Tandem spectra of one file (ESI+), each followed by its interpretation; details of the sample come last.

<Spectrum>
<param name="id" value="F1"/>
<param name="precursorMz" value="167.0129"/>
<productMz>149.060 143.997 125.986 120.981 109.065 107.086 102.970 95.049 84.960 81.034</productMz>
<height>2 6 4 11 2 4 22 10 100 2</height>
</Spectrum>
Reads as inorganic or metal-containing ion. tR 414 s.

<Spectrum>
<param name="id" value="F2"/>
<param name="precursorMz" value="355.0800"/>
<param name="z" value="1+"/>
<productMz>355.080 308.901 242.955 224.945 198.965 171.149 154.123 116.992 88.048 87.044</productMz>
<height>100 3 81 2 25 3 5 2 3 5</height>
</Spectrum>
By mass alone: 154.123 C9H16NO+, 87.044 C4H7O2+. tR 414 s.

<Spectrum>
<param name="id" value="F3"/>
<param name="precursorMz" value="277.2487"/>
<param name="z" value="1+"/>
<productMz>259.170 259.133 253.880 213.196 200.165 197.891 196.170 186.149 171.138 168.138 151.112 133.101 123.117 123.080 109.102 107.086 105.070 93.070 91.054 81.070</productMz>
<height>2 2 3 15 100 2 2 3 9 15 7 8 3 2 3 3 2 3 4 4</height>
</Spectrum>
Candidate ion formulas, none certain: C14H33N2O3+ (70% of fragment height). tR 410 s.

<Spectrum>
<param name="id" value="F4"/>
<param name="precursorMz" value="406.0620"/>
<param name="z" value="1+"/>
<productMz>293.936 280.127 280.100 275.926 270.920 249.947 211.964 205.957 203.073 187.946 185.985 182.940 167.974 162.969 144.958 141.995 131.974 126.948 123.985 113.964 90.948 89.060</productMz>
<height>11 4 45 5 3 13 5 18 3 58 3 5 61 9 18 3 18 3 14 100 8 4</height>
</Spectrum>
Reads as inorganic or metal-containing ion. tR 415 s.

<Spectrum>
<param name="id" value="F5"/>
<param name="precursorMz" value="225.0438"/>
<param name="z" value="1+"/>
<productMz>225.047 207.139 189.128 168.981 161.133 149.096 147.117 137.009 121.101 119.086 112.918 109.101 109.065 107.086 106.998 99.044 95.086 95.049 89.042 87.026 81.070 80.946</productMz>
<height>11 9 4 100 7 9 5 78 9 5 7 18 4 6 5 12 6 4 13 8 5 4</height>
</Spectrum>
Neutral losses: C4H8 to 168.981. By mass alone: 99.044 C5H7O2+, 81.070 C6H9+. Candidate ion formulas, none certain: C8H9N4O2S+ (49% of fragment height). tR 413 s.

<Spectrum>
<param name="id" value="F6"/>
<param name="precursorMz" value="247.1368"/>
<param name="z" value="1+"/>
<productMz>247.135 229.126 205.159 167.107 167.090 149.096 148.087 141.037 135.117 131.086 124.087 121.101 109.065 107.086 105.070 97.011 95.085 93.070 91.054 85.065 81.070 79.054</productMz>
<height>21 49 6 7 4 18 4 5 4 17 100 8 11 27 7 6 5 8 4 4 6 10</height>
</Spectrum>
Ion formula probably C12H23O3S+. This scan alone may not settle the call. tR 413 s.
Fragment ions: m/z 79.054 C6H7+ (loss of C6H16O3S) | m/z 81.070 C6H9+ (loss of C6H14O3S) | m/z 85.065 C5H9O+ (loss of C7H14O2S) | m/z 91.054 C7H7+ (loss of C5H16O3S) | m/z 93.070 C7H9+ (loss of C5H14O3S) | m/z 95.085 C7H11+ (loss of C5H12O3S) | m/z 97.011 C5H5S+ (loss of C7H18O3) | m/z 105.070 C8H9+ (loss of C4H14O3S) | m/z 107.086 C8H11+ (loss of C4H12O3S) | m/z 109.065 C7H9O+ (loss of C5H14O2S) | m/z 121.101 C9H13+ (loss of C3H10O3S) | m/z 131.086 C10H11+ (loss of C2H12O3S) | m/z 149.096 C10H13O+ (loss of C2H10O2S) | m/z 167.107 C10H15O2+ (loss of C2H8OS) | m/z 229.126 C12H21O2S+ (loss of H2O) | m/z 247.135 C12H23O3S+ (precursor)

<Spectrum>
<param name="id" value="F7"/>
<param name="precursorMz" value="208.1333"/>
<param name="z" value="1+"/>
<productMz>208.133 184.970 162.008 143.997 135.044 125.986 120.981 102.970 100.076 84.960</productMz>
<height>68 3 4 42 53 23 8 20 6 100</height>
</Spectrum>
Composition C12H18NO2+; not identified further. This scan alone may not settle the call. Some main peaks are unassigned, so the spectrum may be mixed. tR 408 s.

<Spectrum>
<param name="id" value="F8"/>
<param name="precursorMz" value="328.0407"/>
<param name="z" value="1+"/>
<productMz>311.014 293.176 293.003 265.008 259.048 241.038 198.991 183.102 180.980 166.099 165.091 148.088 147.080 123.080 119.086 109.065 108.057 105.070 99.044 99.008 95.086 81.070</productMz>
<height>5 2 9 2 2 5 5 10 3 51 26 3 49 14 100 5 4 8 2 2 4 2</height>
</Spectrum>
By mass alone: 123.080 C8H11O+, 119.086 C9H11+, 105.070 C8H9+. Candidate ion formulas, none certain: C14H15ClNO4S+ (86% of fragment height). tR 413 s.

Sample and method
Source given for the study: environmental samples
MS platform: Q Exactive
Study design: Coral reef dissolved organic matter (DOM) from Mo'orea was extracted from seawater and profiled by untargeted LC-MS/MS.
Material: seawater DOM (PPL extract)
Setting: coral reef, Mo'orea
Method: Q Exactive LC-MS/MS, PPL extract
Study: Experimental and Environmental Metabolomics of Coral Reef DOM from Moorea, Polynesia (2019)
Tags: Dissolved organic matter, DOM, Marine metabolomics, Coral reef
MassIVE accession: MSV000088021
